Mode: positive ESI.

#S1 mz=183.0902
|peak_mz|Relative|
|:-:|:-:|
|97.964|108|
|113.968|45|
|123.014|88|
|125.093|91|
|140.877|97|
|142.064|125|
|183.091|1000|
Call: Composition C12H11N2+; not identified further. This scan alone may not settle the call. Observed at 2.9 min.

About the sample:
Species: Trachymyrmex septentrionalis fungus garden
Mass spectrometer: maXis
Preparation in this study: Fungus gardens extracted with dichloromethane:methanol 2:1; UltiMate 3000 UPLC, Kinetex C18 1.7 um 50x2.1 mm column, maXis Q-TOF, ESI positive.
Study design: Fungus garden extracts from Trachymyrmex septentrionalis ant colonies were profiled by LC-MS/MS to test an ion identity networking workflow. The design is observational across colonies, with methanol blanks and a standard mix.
Extract: dichloromethane-methanol 2:1
Method: reverse phase C18, ESI positive, maXis Q-TOF
Material: fungus garden
Latitude and longitude as deposited: 34.92 N, 79.35 W
Dataset: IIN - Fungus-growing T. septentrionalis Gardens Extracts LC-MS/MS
Tags: Trachymyrmex septentrionalis, Fungus-growing ants
